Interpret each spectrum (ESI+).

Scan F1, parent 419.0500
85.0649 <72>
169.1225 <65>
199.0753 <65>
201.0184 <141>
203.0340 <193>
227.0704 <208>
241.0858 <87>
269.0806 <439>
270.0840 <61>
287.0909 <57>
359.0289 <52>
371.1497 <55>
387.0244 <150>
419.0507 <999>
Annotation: Best ion formula, uncertain: C18H17ClNaO8+. This ion alone may not settle the call. Retention 8.9 min.

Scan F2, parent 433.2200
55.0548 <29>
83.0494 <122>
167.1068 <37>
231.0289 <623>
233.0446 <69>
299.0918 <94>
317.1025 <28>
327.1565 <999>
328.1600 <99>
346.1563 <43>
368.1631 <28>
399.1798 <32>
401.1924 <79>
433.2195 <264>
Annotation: Best ion formula, uncertain: C22H34NaO7+. Retention 9.1 min.

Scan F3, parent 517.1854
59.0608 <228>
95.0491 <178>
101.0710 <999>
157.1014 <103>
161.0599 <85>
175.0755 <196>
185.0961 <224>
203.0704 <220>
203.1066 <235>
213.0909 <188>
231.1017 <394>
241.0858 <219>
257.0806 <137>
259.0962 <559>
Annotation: Ion formula C30H29O8+; adduct and structure open. This ion alone may not settle the call. Retention 9.1 min.

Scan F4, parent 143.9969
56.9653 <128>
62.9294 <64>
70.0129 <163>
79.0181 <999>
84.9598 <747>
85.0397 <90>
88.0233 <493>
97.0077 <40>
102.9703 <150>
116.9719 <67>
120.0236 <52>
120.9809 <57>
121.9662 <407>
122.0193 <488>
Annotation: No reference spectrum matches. Formula: undetermined. Low-mass fragments fit 79.0181 C5H3O+. Retention 9.2 min.

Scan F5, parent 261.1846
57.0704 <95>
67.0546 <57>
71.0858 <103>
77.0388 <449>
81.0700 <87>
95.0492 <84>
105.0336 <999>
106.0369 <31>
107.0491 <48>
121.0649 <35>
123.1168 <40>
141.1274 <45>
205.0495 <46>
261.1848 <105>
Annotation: [M+H]+ of C17H24O2; best candidate, uncertain: 1-phenylundecane-1,3-dione, CCCCCCCCC(=O)CC(=O)c1ccccc1. Retention 8.8 min.
Chance of each structure for C17H24O2 [M+H]+: 50% 1-phenylundecane-1,3-dione, CCCCCCCCC(=O)CC(=O)c1ccccc1; 3% 9-methyl-1-phenyldecane-1,3-dione, CC(C)CCCCCC(=O)CC(=O)c1ccccc1; 47% none of these

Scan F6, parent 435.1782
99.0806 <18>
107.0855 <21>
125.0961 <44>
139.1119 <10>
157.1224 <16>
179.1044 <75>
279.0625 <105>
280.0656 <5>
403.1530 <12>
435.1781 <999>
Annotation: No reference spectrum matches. Tentative formulas, best first: C24H28NaO6+ (95% of fragment height). Precursor loses CH4O to 403.1530. Low-mass fragments fit 125.0961 C8H13O+, 107.0855 C8H11+, 99.0806 C6H11O+. Retention 8.7 min.

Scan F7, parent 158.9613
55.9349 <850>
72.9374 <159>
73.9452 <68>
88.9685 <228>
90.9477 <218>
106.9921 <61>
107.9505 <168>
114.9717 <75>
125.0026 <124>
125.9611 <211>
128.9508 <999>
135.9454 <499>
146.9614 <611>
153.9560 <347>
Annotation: Reads as inorganic or metal-containing ion. Retention 8.9 min.

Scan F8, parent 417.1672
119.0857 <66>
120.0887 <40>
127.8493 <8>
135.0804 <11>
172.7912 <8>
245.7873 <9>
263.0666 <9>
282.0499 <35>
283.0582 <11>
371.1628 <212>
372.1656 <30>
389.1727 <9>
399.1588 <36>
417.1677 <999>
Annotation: Likely formula C24H26O5 ([M+Na]+, ion C24H26NaO5+). This ion alone may not settle the call. Retention 8.8 min.

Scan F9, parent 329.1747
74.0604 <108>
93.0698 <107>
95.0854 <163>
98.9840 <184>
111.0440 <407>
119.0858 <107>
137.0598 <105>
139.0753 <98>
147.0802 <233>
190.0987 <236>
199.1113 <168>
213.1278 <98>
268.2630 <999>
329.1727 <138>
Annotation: Best ion formula, uncertain: C20H25O4+. Retention 9.1 min.
Chance of each structure for C20H24O4 [M+H]+: 48% Crocetin, CC(C=CC=C(C)C(=O)O)=CC=CC=C(C)C=CC=C(C)C(=O)O; 52% none of these

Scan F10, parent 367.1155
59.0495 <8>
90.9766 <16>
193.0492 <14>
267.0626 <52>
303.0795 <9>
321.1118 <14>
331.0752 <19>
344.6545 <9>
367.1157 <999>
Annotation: Best ion formula, uncertain: C19H20NaO6+. Retention 9.1 min.
Chance of each structure for C19H20O6 [M+Na]+: 9% Daucoidin A, CC=C(C)C(=O)OC(C)(C)C1Oc2ccc3ccc(=O)oc3c2C1O; 4% CC=C(C)C(=O)OC(C)(C)C1Oc2cc3oc(=O)ccc3cc2C1O; 87% none of these

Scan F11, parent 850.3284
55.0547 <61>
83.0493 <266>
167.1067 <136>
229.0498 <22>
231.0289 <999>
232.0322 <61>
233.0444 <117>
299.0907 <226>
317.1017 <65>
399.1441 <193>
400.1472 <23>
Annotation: Likely formula C22H24O8 ([2M+NH4]+, ion C44H52NO16+). Likely class: Coumarins and derivatives. This ion alone may not settle the call. Retention 9.0 min.

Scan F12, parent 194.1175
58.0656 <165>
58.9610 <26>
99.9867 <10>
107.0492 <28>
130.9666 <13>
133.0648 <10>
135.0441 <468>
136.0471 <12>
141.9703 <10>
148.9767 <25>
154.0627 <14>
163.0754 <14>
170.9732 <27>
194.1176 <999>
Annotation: [M]+ of C11H16NO2; best candidate, uncertain: (4-carboxyphenyl)methyl-trimethylazanium, C[N+](C)(C)Cc1ccc(C(=O)O)cc1. Retention 9.0 min.
Chance of each structure for C11H16NO2 [M]+: 55% (4-carboxyphenyl)methyl-trimethylazanium, C[N+](C)(C)Cc1ccc(C(=O)O)cc1; 6% (3-carboxyphenyl)methyl-trimethylazanium, C[N+](C)(C)Cc1cccc(C(=O)O)c1; 39% none of these

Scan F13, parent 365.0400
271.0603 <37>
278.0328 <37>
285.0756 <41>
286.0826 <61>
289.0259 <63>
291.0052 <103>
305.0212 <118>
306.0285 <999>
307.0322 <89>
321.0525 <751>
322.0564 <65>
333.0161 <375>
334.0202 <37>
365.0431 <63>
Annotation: Likely formula C17H13ClO7 ([M+H]+, ion C17H14ClO7+). Retention 8.9 min.
Chance of each structure for C17H13ClO7 [M+H]+: 9% COC(=O)C1=CC(=O)C=C(OC)C12Oc1c(Cl)c(C)cc(O)c1C2=O; 4% COC(=O)C1=CC(=O)C=C(OC)C12Oc1cc(C)c(Cl)c(O)c1C2=O; 87% none of these

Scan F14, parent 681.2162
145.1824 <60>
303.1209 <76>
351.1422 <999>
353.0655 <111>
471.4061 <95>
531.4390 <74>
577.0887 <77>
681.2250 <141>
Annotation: Likely formula C33H38O14 ([M+Na]+, ion C33H38NaO14+). Likely class: Benzene and substituted derivatives. This ion alone may not settle the call. Retention 8.7 min.

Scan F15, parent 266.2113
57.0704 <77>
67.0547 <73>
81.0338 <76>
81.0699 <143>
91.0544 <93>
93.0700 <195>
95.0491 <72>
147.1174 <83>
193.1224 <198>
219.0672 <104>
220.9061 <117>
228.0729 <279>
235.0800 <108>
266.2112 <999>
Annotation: Likely formula C16H27NO2 ([M+H]+, ion C16H28NO2+). Retention 8.7 min.

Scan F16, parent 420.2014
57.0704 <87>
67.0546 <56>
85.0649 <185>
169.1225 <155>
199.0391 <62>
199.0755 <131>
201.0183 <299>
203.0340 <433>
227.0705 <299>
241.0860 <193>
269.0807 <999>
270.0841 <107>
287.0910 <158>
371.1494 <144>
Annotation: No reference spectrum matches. Formula: undetermined. Low-mass fragments fit 169.1225 C10H17O2+, 85.0649 C5H9O+, 57.0704 C4H9+. Retention 8.9 min.

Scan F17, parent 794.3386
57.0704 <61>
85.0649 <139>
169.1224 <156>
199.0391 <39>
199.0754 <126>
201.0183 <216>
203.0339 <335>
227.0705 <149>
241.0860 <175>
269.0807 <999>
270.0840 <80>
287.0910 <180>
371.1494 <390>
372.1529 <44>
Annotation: Best ion formula, uncertain: C42H52NO14+. This ion alone may not settle the call. Retention 8.9 min.

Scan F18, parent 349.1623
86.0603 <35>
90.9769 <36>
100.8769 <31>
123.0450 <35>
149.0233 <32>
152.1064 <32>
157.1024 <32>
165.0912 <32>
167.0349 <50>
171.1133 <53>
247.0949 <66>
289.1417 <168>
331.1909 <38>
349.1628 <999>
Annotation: Best ion formula, uncertain: C17H26NaO6+. A better scan would help confirm this. Retention 9.2 min.

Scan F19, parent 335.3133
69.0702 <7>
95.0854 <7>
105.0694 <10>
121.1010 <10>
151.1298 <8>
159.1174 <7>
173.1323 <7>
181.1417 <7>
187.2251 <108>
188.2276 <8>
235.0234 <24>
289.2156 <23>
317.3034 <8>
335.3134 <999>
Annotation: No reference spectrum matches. Formula: undetermined. Low-mass fragments fit 121.1010 C9H13+, 105.0694 C8H9+, 95.0854 C7H11+. Retention 8.8 min.

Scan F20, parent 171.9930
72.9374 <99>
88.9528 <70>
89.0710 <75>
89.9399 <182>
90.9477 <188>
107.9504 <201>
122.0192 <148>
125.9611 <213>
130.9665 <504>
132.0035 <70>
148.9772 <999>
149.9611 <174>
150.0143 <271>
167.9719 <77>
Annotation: Reads as inorganic or metal-containing ion. Retention 8.8 min.

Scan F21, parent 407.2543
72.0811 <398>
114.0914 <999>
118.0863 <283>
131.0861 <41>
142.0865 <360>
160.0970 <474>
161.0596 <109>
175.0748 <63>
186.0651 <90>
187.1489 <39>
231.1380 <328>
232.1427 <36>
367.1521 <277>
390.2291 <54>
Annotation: [M+NH4]+ of C22H31NO5; best candidate, uncertain: Purpuride D, CC(=O)NC(C(=O)OC1CCC(C)(C)C2C=CC3=C(COC3=O)C12C)C(C)C. Retention 8.8 min.
Chance of each structure for C22H31NO5 [M+NH4]+: 54% Purpuride D, CC(=O)NC(C(=O)OC1CCC(C)(C)C2C=CC3=C(COC3=O)C12C)C(C)C; 46% none of these

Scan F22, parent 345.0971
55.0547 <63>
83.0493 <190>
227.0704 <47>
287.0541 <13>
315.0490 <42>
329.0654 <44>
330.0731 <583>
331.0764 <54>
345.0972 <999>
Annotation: Likely Pachypodol, COc1cc(O)c2c(=O)c(OC)c(-c3ccc(O)c(OC)c3)oc2c1 or a close isomer (C18H16O7, [M+H]+). Likely class: Flavonoids. Retention 9.0 min.
Chance of each structure for C18H16O7 [M+H]+: 39% Pachypodol, COc1cc(O)c2c(=O)c(OC)c(-c3ccc(O)c(OC)c3)oc2c1; 14% Ayanin, COc1cc(O)c2c(=O)c(OC)c(-c3ccc(OC)c(O)c3)oc2c1; 3% COc1ccc(-c2oc3cc(O)c(OC)cc3c(=O)c2OC)cc1O; 44% none of these

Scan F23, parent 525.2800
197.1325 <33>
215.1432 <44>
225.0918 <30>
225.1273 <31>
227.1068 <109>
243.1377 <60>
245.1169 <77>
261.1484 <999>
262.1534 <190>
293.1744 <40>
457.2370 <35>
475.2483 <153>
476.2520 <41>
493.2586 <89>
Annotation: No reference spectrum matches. Tentative formulas, best first: C26H41N2O9+ (83% of fragment height). Retention 8.8 min.

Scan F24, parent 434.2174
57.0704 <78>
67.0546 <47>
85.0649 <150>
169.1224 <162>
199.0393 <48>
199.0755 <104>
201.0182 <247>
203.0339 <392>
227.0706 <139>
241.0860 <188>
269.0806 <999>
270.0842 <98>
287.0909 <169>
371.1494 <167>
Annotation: Likely formula C23H28O7 ([M+NH4]+, ion C23H32NO7+). Likely class: Coumarins and derivatives. Retention 8.9 min.
Chance of each structure for C23H28O7 [M+NH4]+: 16% CCOC(C)(C)C(COc1c2occc2cc2ccc(=O)oc12)OC(=O)CC(C)C (in silico); 84% none of these

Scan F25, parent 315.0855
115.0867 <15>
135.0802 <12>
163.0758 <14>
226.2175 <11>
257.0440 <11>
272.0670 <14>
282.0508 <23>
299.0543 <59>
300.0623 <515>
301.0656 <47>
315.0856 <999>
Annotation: Likely Jaranol, COc1cc(O)c2c(=O)c(OC)c(-c3ccc(O)cc3)oc2c1 or a close isomer (C17H14O6, [M+H]+). Likely class: Flavonoids. Retention 8.8 min.
Chance of each structure for C17H14O6 [M+H]+: 18% Jaranol, COc1cc(O)c2c(=O)c(OC)c(-c3ccc(O)cc3)oc2c1; 4% 7,4'-Dihydroxy-3,6-dimethoxyflavone, COc1cc2c(=O)c(OC)c(-c3ccc(O)cc3)oc2cc1O; 4% Ermanin, COc1ccc(-c2oc3cc(O)cc(O)c3c(=O)c2OC)cc1; 4% COc1cc2oc(-c3ccc(O)cc3)c(OC)c(=O)c2cc1O (in silico); 70% none of these

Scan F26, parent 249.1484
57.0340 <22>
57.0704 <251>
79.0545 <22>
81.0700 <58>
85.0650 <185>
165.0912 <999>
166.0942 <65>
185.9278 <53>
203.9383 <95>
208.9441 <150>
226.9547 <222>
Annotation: Likely formula C15H20O3 ([M+H]+, ion C15H21O3+). Retention 9.2 min.
Chance of each structure for C15H20O3 [M+H]+: 40% Eugenyl isovalerate, C=CCc1ccc(OC(=O)CC(C)C)c(OC)c1; 4% (2-methoxy-4-prop-1-enylphenyl) pentanoate, CC=Cc1ccc(OC(=O)CCCC)c(OC)c1; 3% [4-methoxy-2-[(E)-prop-1-enyl]phenyl] 2-methylbutanoate, CC=Cc1cc(OC)ccc1OC(=O)C(C)CC; 53% none of these

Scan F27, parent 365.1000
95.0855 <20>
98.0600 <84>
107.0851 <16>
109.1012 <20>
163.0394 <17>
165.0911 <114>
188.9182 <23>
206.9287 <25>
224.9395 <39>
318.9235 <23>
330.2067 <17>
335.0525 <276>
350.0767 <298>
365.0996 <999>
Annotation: Likely formula C19H18O6 ([M+Na]+, ion C19H18NaO6+). A better scan would help confirm this. Retention 8.7 min.
Chance of each structure for C19H18O6 [M+Na]+: 35% zapotin, COc1cccc(OC)c1-c1cc(=O)c2c(OC)c(OC)ccc2o1; 3% Scutellarein tetramethyl ether, COc1ccc(-c2cc(=O)c3c(OC)c(OC)c(OC)cc3o2)cc1; 3% 6-Demethoxytangeretin, COc1ccc(-c2cc(=O)c3c(OC)cc(OC)c(OC)c3o2)cc1; 3% COc1ccc(-c2coc3c(OC)c(OC)cc(OC)c3c2=O)cc1; 56% none of these

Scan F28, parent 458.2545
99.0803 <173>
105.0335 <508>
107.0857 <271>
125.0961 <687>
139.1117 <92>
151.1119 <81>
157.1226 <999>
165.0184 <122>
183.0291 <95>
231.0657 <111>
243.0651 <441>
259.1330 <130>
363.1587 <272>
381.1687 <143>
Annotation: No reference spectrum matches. Tentative formulas, best first: C26H36NO6+ (95% of fragment height). Low-mass fragments fit 157.1226 C9H17O2+, 125.0961 C8H13O+, 107.0857 C8H11+. Retention 8.7 min.

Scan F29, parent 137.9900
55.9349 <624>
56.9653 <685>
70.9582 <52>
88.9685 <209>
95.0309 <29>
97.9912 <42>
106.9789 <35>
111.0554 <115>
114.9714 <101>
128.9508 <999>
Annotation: Reads as inorganic or metal-containing ion. Retention 8.8 min.

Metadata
Acquired on: Q-Exactive plus
Study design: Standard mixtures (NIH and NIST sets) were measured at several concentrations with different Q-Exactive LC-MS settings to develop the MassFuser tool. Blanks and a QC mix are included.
Sample: dose: concentration level 1; material: NIH standard mixture; run type: standard; method: MS1 resolution 35K, TOP4
Project: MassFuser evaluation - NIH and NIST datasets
